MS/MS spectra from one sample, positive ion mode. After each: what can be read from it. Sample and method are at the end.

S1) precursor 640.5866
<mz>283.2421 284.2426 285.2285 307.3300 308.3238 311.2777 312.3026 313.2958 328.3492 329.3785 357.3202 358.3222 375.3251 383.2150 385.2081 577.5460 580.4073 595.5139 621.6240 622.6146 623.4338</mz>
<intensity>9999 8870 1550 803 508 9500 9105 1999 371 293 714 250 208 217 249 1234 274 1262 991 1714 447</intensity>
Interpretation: Best ion formula, uncertain: C39H78NO5+. Retention 3603 s.

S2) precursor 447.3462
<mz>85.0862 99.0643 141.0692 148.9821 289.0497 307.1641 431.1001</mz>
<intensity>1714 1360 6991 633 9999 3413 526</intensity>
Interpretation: Best ion formula, uncertain: C28H47O4+. A better scan would help confirm this. Some main peaks are unassigned, so the spectrum may be mixed. Retention 3606 s.

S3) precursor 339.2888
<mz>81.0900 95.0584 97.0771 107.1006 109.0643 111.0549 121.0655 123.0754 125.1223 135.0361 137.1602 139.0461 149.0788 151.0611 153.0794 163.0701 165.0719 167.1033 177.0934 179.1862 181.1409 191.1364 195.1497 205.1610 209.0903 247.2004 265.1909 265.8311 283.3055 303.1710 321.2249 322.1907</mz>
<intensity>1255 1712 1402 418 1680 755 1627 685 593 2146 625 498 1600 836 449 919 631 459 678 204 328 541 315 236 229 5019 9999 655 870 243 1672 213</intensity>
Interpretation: Best ion formula, uncertain: C21H39O3+. A better scan would help confirm this. Some main peaks are unassigned, so the spectrum may be mixed. Retention 3606 s.

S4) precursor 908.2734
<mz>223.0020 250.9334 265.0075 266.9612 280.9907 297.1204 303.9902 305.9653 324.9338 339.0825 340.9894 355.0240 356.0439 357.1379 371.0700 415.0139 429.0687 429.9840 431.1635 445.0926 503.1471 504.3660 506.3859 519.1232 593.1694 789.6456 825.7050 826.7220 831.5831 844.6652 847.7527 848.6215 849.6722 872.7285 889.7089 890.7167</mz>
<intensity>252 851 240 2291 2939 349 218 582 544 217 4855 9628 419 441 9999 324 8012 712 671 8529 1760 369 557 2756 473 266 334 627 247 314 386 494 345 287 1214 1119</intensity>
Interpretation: Reads as siloxane background ion. A better scan would help confirm this. Retention 3607 s.

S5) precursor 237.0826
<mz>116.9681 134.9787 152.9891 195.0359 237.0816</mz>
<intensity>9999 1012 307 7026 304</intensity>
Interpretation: Reads as calcium adduct ion (CaC8H21O3S+). Retention 3607 s.

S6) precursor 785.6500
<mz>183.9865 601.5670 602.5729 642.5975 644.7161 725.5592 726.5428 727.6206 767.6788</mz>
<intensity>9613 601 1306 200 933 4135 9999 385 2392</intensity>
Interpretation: Best ion formula, uncertain: C45H90N2O6P+. A better scan would help confirm this. Some main peaks are unassigned, so the spectrum may be mixed. Retention 3609 s.

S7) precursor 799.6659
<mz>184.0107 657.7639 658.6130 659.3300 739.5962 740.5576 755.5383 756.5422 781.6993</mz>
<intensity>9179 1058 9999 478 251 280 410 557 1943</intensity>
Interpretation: The ion is C46H92N2O6P+. A better scan would help confirm this. Retention 3610 s.

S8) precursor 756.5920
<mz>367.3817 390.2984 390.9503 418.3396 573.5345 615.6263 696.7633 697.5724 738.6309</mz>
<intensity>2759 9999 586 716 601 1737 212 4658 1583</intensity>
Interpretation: The ion is C43H83NO7P+. A better scan would help confirm this. Retention 3611 s.

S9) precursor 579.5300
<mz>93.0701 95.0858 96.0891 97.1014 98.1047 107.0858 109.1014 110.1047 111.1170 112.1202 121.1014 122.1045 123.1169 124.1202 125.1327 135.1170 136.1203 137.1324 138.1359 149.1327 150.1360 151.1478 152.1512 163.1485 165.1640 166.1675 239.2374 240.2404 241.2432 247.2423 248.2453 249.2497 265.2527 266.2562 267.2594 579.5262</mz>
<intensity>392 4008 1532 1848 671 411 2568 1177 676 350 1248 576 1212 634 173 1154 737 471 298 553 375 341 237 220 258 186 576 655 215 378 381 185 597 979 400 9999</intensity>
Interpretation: Low-mass fragments fit 165.1640 C12H21+, 163.1485 C12H19+, 151.1478 C11H19+, 149.1327 C11H17+, 137.1324 C10H17+, 135.1170 C10H15+, 123.1169 C9H15+, 121.1014 C9H13+, 111.1170 C8H15+, 109.1014 C8H13+, 107.0858 C8H11+, 97.1014 C7H13+, 95.0858 C7H11+, 93.0701 C7H9+. Retention 3611 s.

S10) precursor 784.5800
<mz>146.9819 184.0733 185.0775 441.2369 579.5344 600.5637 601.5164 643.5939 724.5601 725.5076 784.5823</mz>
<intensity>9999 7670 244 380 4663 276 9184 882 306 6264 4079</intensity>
<ann>"C2H5NaO4P+" "" "" "" "" "" "" "" "" "C39H75NaO8P+ (loss of C3H9N)" "C42H84NNaO8P+ precursor"</ann>
Interpretation: Best ion formula, uncertain: C42H84NNaO8P+. Retention 3612 s.

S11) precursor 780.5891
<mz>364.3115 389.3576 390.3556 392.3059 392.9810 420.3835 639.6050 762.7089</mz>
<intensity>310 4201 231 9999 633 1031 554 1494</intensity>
<ann>"" "" "" "" "" "C27H50NO2+" "C44H79O2+" ""</ann>
Interpretation: The ion is C45H83NO7P+. A better scan would help confirm this. Retention 3614 s.

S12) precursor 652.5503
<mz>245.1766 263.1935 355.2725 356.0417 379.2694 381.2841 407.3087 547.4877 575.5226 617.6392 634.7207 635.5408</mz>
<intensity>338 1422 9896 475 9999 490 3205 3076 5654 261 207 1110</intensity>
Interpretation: The ion is C39H74NO6+. A better scan would help confirm this. Retention 3615 s.

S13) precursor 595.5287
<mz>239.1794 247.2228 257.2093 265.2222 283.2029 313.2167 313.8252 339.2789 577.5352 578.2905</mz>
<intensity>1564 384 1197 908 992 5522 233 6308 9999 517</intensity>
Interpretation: Best ion formula, uncertain: C37H71O5+. A better scan would help confirm this. Some main peaks are unassigned, so the spectrum may be mixed. Retention 3616 s.

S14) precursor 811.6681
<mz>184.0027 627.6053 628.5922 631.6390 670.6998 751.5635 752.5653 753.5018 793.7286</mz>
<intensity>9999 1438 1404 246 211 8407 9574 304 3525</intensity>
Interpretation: Best ion formula, uncertain: C45H93N2NaO6P+. A better scan would help confirm this. Some main peaks are unassigned, so the spectrum may be mixed. Retention 3621 s.

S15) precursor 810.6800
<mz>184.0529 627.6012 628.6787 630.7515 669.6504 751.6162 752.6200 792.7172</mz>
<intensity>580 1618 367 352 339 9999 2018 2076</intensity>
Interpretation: Best ion formula, uncertain: C48H92NO8+. A better scan would help confirm this. Some main peaks are unassigned, so the spectrum may be mixed. Retention 3622 s.

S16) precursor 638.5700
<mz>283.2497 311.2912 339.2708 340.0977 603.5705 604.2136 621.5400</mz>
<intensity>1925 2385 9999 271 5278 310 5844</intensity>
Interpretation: The ion is C39H76NO5+. A better scan would help confirm this. Retention 3622 s.

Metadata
Organism: Mus musculus
Instrument: LTQ Orbitrap Velos
Preparation in this study: MPLEx chloroform/methanol extraction of homogenized lung; lipid (organic) phase analyzed by LC-MS/MS on LTQ Orbitrap Velos, positive mode.
Method: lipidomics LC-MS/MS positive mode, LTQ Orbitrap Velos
Time: 1 days
Material: lung
Study: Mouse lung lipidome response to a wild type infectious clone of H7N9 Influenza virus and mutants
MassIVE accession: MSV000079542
